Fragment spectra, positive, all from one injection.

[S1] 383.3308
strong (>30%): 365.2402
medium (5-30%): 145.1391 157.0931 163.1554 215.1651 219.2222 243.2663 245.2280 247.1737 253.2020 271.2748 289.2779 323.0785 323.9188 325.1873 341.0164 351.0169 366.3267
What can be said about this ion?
Best ion formula, uncertain: C27H43O+. This scan alone may not settle the call. Much of the strong signal is not assigned to this ion. Retention 208 s.

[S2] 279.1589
strong (>30%): 149.0235 [C8H5O3+]
medium (5-30%): 109.1015 [C8H13+] 220.9702
weak (<5%): 95.0853 [C7H11+] 133.0869 242.9518 262.1802
What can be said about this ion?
Ion C16H23O4+, likely [M+H]+ of C16H22O4; structure open. Likely class: Benzene and substituted derivatives. (p = 0.95). Retention 224 s.
Ranked candidates for C16H22O4 [M+H]+: Dibutyl phthalate, CCCCOC(=O)c1ccccc1C(=O)OCCCC 30%; Diisobutyl phthalate, CC(C)COC(=O)c1ccccc1C(=O)OCC(C)C 11%; MEHP, CCCCC(CC)COC(=O)c1ccccc1C(=O)O 8%; Octyl hydrogen phthalate, CCCCCCCCOC(=O)c1ccccc1C(=O)O 5%; none of these 46%

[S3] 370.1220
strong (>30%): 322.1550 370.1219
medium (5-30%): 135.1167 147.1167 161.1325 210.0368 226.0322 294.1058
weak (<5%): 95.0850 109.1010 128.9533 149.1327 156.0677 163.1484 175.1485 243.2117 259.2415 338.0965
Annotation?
Ranked ion formulas (unconfirmed): C16H21FN3O4S+ 0.84; C19H20N3O3S+ 0.16. The first would be C16H20FN3O4S as [M+H]+. If C16H21FN3O4S+: peaks explained: 338.0965 C15H17FN3O3S+, 322.1550 C16H21FN3O3+, 294.1058 C14H17FN3OS+, 210.0368 C13H8NS+, 147.1167 C11H15+, 135.1167 C10H15+, 109.1010 C8H13+, 95.0850 C7H11+. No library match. Retention 208 s.

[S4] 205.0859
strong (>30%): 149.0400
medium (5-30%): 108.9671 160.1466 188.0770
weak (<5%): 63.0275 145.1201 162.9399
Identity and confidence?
Best ion formula, uncertain: C12H13O3+. This scan alone may not settle the call. Retention 216 s.

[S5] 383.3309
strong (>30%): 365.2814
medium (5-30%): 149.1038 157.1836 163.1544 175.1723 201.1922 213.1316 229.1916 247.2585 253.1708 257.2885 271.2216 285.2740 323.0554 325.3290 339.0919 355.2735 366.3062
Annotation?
Best ion formula, uncertain: C27H43O+. This scan alone may not settle the call. Much of the strong signal is not assigned to this ion. Retention 218 s.

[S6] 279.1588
strong (>30%): 149.0233 [C8H5O3+]
medium (5-30%): 95.0850 [C7H11+] 220.9710
weak (<5%): 109.1008 135.1161 261.2204
What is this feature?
Ion C16H23O4+, likely [M+H]+ of C16H22O4; structure open. Likely class: Benzene and substituted derivatives. (p = 0.93). Retention 253 s.
Ranked candidates for C16H22O4 [M+H]+: Dibutyl phthalate, CCCCOC(=O)c1ccccc1C(=O)OCCCC 30%; Diisobutyl phthalate, CC(C)COC(=O)c1ccccc1C(=O)OCC(C)C 11%; MEHP, CCCCC(CC)COC(=O)c1ccccc1C(=O)O 8%; Octyl hydrogen phthalate, CCCCCCCCOC(=O)c1ccccc1C(=O)O 5%; none of these 46%

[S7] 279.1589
strong (>30%): 149.0233 [C8H5O3+]
medium (5-30%): 95.0853 [C7H11+] 220.9710
weak (<5%): 109.1016 121.1018 123.1164 262.1808
Annotation?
Ion C16H23O4+, likely [M+H]+ of C16H22O4; structure open. Likely class: Benzene and substituted derivatives. (p = 0.95). Retention 233 s.
Ranked candidates for C16H22O4 [M+H]+: Dibutyl phthalate, CCCCOC(=O)c1ccccc1C(=O)OCCCC 30%; Diisobutyl phthalate, CC(C)COC(=O)c1ccccc1C(=O)OCC(C)C 11%; MEHP, CCCCC(CC)COC(=O)c1ccccc1C(=O)O 8%; Octyl hydrogen phthalate, CCCCCCCCOC(=O)c1ccccc1C(=O)O 5%; none of these 46%

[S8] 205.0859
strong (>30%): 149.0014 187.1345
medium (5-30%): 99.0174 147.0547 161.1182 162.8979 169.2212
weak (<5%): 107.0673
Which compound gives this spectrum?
Best ion formula, uncertain: C12H13O3+. This scan alone may not settle the call. Much of the strong signal is not assigned to this ion. Retention 203 s.

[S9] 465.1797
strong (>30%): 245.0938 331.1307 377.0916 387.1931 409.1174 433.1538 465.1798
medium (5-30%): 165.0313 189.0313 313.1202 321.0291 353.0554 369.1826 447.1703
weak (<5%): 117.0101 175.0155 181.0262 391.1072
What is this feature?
Neutral losses: CH4O to 433.1538, C4H8 to 409.1174. Ranked ion formulas (unconfirmed): C20H35O8P2+ 0.63. The first would be C20H34O8P2 as [M+H]+. If C20H35O8P2+: assigned ions: 447.1703 C20H33O7P2+, 433.1538 C19H31O7P2+, 409.1174 C16H27O8P2+, 391.1072 C16H25O7P2+, 377.0916 C15H23O7P2+, 369.1826 C19H30O5P+, 353.0554 C12H19O8P2+, 321.0291 C11H15O7P2+, 313.1202 C15H22O5P+, 245.0938 C11H18O4P+, 189.0313 C7H10O4P+, 181.0262 C5H10O5P+, 165.0313 C5H10O4P+. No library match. Retention 260 s.

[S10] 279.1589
strong (>30%): 149.0233 [C8H5O3+]
medium (5-30%): 201.0466 220.9696
weak (<5%): 95.0851 [C7H11+] 109.1007 123.1175 [C9H15+] 261.2234 262.1793
What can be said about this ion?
Ion C16H23O4+, likely [M+H]+ of C16H22O4; structure open. Likely class: Benzene and substituted derivatives. (p = 0.95). Retention 211 s.
Ranked candidates for C16H22O4 [M+H]+: Dibutyl phthalate, CCCCOC(=O)c1ccccc1C(=O)OCCCC 30%; Diisobutyl phthalate, CC(C)COC(=O)c1ccccc1C(=O)OCC(C)C 11%; MEHP, CCCCC(CC)COC(=O)c1ccccc1C(=O)O 8%; Octyl hydrogen phthalate, CCCCCCCCOC(=O)c1ccccc1C(=O)O 5%; none of these 46%

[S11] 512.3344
strong (>30%): 104.1068 [C5H14NO+] 184.0733 [C5H15NO4P+] 512.3348 [C24H51NO8P+ precursor]
medium (5-30%): 494.3239 [C24H49NO7P+ (H2O lost)]
What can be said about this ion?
Tentatively the lipid LPC 16:0;O (C24H50NO8P, [M+H]+). (p = 0.99). Retention 225 s.

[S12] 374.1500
strong (>30%): 176.0470 [C5H7FN3O3+]
medium (5-30%): 148.0036 177.0503 356.2545
weak (<5%): 314.0569
What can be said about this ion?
Best ion formula, uncertain: C19H21FN3O4+. This scan alone may not settle the call. (p = 0.74). Retention 227 s.

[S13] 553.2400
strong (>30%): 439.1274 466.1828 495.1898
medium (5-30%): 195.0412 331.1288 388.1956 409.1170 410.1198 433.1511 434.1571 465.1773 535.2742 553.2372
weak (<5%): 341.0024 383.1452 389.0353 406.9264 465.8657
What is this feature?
Best ion formula, uncertain: C29H38NaO9+. This scan alone may not settle the call. Much of the strong signal is not assigned to this ion. Retention 261 s.

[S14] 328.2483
strong (>30%): 269.1746 [C15H25O4+ (C3H9N lost)] 328.2475 [C18H34NO4+ precursor]
medium (5-30%): 167.1432 [C11H19O+] 228.1231 [C11H18NO4+]
weak (<5%): 104.9924 113.9958 128.9533 144.1018 [C7H14NO2+] 149.1329 [C11H17+] 164.9203 185.1530 [C11H21O2+] 186.9115 188.0899 220.9713 255.1125 269.2395 283.2626 321.9207
Which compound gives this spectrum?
Best ion formula, uncertain: C18H34NO4+. This scan alone may not settle the call. (p = 0.71). Retention 209 s.

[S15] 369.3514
strong (>30%): 128.9536 369.3513 [C27H45+ precursor]
medium (5-30%): 109.1010 [C8H13+] 135.1168 [C10H15+] 147.1169 [C11H15+] 149.1328 [C11H17+] 161.1325 [C12H17+] 175.1481 [C13H19+] 215.1796 [C16H23+] 243.2110 [C18H27+] 259.2422 [C19H31+]
weak (<5%): 95.0853 [C7H11+] 123.1167 [C9H15+] 189.1637 [C14H21+] 203.1794 [C15H23+] 233.2262 [C17H29+] 273.2578 [C20H33+ (C7H12 lost)] 287.2734 [C21H35+ (C6H10 lost)]
Which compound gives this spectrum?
Tentatively Cholesterol, CC(C)CCCC(C)C1CCC2C3CC=C4CC(O)CCC4(C)C3CCC12C (C27H46O, [M+H-H2O]+). Likely class: Steroids and steroid derivatives. (p = 0.60). Retention 221 s.
Ranked candidates for C27H46O [M+H-H2O]+: Cholesterol, CC(C)CCCC(C)C1CCC2C3CC=C4CC(O)CCC4(C)C3CCC12C 60%; none of these 40%

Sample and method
Acquired on: LTQ Velos ETD
Sample: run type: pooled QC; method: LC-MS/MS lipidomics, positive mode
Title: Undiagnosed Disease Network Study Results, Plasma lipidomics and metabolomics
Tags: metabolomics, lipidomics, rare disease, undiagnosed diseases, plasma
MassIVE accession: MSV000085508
